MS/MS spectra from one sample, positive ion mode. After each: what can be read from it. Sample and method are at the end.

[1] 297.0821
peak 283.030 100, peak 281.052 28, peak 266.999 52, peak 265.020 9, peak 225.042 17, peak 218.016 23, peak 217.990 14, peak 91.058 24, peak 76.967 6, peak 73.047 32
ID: Reads as iron adduct ion (FeC10H25O4S+). RT 0.8 min.

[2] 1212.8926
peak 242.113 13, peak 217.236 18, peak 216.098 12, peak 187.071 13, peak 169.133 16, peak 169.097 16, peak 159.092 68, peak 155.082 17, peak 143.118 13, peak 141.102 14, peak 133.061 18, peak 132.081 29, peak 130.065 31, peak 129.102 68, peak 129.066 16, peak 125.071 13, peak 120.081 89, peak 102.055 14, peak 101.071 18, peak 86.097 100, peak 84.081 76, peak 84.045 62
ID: Fragments with one fitting formula: 155.082 C7H11N2O2+, 141.102 C7H13N2O+, 132.081 C9H10N+, 130.065 C9H8N+, 129.102 C6H13N2O+, 129.066 C5H9N2O2+, 125.071 C6H9N2O+, 120.081 C8H10N+, 102.055 C4H8NO2+, 101.071 C4H9N2O+, 86.097 C5H12N+, 84.081 C5H10N+, 84.045 C4H6NO+. Possible markers: 130.065 (indole methylene), 120.081 (phenylalanine immonium), 86.097 (leucine or isoleucine immonium). No formula scored well. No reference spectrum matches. RT 0.8 min.

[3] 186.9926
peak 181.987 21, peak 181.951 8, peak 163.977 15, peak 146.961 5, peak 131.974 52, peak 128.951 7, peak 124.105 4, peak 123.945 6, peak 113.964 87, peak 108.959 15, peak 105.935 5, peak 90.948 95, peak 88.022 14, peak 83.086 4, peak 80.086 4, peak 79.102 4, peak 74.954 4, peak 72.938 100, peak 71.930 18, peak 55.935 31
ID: Likely inorganic or metal-containing ion. RT 0.9 min.

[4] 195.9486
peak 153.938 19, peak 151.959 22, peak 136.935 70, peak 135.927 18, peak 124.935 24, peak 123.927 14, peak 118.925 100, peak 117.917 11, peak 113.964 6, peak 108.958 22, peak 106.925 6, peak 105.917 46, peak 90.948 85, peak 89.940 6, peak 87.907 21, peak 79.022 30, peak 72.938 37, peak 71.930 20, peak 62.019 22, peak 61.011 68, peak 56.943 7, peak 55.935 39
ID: Likely inorganic or metal-containing ion. RT 0.9 min.

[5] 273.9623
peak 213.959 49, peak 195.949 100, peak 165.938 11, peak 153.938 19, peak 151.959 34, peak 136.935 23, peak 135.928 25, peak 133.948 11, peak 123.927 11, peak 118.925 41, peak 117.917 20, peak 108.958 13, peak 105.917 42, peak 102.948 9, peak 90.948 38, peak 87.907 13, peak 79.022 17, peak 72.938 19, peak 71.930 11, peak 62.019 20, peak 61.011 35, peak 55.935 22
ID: Likely inorganic or metal-containing ion. RT 1.0 min.

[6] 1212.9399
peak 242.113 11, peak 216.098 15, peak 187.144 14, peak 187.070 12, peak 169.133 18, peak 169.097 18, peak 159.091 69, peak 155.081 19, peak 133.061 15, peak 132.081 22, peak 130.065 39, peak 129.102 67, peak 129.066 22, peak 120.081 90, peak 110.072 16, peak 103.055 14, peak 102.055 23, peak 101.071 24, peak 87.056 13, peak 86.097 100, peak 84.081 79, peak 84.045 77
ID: Fragments with one fitting formula: 169.097 C8H13N2O2+, 132.081 C9H10N+, 130.065 C9H8N+, 129.102 C6H13N2O+, 129.066 C5H9N2O2+, 120.081 C8H10N+, 110.072 C5H8N3+, 103.055 C8H7+, 102.055 C4H8NO2+, 101.071 C4H9N2O+, 87.056 C3H7N2O+, 86.097 C5H12N+, 84.081 C5H10N+, 84.045 C4H6NO+. Possible markers: 130.065 (indole methylene), 120.081 (phenylalanine immonium), 110.072 (histidine immonium). No formula scored well. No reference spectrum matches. RT 1.0 min.

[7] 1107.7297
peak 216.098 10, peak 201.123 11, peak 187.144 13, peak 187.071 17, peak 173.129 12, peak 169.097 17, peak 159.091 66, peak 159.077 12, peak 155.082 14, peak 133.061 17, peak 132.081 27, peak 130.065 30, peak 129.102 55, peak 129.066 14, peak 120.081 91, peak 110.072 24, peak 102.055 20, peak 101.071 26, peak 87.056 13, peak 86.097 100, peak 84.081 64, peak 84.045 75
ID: Fragments with one fitting formula: 173.129 C8H17N2O2+, 169.097 C8H13N2O2+, 159.077 C6H11N2O3+, 155.082 C7H11N2O2+, 130.065 C9H8N+, 129.102 C6H13N2O+, 129.066 C5H9N2O2+, 120.081 C8H10N+, 110.072 C5H8N3+, 102.055 C4H8NO2+, 101.071 C4H9N2O+, 87.056 C3H7N2O+, 86.097 C5H12N+, 84.081 C5H10N+, 84.045 C4H6NO+. Possible markers: 130.065 (indole methylene), 120.081 (phenylalanine immonium), 110.072 (histidine immonium). No formula scored well. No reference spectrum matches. RT 1.0 min.

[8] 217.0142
peak 217.014 11 <C6H10NaO5S+ precursor>, peak 199.004 3, peak 180.027 3, peak 157.011 100 <C4H6NaO5+ loss of C2H4S>, peak 139.000 5 <C4H4NaO4+ loss of C2H6OS>, peak 61.011 18 <C2H5S+>
ID: Tentative composition C6H10NaO5S+. This spectrum alone may not be enough to confirm it. RT 1.0 min.

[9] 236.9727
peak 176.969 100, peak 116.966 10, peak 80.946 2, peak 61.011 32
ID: Likely inorganic or metal-containing ion. RT 1.0 min.

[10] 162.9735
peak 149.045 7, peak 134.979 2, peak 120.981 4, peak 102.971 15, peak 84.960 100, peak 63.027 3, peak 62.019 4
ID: Likely inorganic or metal-containing ion. RT 1.0 min.

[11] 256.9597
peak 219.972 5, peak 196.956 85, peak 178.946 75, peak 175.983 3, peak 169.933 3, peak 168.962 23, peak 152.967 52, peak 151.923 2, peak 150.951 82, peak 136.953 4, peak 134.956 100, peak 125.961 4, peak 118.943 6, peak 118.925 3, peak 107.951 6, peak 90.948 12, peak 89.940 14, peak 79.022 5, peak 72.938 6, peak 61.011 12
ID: Likely inorganic or metal-containing ion. RT 1.1 min.

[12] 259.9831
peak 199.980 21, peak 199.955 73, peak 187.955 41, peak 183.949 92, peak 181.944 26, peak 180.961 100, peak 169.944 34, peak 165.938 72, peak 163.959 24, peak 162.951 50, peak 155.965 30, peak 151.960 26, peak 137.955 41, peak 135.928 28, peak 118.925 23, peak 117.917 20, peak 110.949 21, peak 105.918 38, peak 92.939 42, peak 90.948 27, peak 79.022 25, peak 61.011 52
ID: Likely inorganic or metal-containing ion. RT 1.1 min.

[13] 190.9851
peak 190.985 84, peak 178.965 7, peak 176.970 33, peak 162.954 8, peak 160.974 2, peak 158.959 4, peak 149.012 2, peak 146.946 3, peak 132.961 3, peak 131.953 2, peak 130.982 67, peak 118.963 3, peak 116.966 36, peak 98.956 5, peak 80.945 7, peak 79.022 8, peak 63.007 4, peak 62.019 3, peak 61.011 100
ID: Likely inorganic or metal-containing ion. RT 1.1 min.

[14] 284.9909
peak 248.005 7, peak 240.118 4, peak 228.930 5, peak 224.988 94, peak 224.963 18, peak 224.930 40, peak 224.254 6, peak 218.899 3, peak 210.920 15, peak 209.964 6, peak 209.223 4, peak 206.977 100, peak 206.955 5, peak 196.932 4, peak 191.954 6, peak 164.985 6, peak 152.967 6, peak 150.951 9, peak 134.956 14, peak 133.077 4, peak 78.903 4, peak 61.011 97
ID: Likely inorganic or metal-containing ion. RT 1.1 min.

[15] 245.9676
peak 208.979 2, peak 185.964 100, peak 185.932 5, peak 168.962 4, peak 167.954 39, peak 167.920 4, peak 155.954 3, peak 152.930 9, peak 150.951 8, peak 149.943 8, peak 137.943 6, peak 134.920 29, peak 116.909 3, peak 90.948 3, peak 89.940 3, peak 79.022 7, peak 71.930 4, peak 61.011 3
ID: Likely inorganic or metal-containing ion. RT 1.1 min.

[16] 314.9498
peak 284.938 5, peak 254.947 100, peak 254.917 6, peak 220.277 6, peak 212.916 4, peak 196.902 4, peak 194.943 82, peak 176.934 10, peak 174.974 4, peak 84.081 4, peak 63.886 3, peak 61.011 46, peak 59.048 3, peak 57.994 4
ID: Likely inorganic or metal-containing ion. RT 1.1 min.

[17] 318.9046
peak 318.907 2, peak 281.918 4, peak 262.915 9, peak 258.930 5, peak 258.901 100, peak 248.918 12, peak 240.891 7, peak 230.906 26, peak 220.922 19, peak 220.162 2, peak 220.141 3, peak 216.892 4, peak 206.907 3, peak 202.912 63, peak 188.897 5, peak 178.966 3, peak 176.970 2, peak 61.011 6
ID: Likely inorganic or metal-containing ion. RT 1.1 min.

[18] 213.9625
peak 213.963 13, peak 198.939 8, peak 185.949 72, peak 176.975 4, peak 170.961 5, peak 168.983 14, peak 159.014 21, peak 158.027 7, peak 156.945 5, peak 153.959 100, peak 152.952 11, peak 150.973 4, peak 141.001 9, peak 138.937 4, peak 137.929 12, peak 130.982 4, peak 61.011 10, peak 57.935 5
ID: Likely inorganic or metal-containing ion. RT 1.1 min.

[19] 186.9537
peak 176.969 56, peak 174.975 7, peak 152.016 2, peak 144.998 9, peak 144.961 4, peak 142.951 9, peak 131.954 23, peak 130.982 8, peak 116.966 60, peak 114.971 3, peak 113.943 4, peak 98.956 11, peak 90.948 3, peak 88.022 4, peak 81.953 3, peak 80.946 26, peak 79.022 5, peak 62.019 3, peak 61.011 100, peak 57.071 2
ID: Likely inorganic or metal-containing ion. RT 1.1 min.

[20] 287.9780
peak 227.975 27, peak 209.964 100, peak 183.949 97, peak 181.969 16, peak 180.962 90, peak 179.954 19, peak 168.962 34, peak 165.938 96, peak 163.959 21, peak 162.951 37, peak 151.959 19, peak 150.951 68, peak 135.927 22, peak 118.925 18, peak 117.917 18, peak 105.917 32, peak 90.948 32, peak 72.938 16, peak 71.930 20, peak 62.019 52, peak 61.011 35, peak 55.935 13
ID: Likely inorganic or metal-containing ion. RT 1.1 min.

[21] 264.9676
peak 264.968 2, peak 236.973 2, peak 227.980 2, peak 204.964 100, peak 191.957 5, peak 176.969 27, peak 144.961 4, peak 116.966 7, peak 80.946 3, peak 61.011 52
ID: Likely inorganic or metal-containing ion. RT 1.1 min.

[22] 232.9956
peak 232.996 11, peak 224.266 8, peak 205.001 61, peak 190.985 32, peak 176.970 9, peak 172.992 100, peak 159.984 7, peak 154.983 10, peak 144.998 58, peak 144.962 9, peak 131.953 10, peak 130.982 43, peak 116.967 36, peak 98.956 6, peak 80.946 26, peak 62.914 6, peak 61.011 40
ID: Neutral losses: CO to 205.001, C2H2O to 190.985. No formula scored well. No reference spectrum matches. RT 1.1 min.

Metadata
Acquired on: Q Exactive HF
Preparation in this study: Methanol extract or standards injected on Kinetex C18 micro-flow column (150x1 mm) with water/acetonitrile 0.1% formic acid gradient; post-column ammonium acetate make-up and chymotrypsin infusion; Q Exactive HF, positive mode.
Sample metadata: dose: 10 ug/mL; run type: standard; material: galinamide
Dataset: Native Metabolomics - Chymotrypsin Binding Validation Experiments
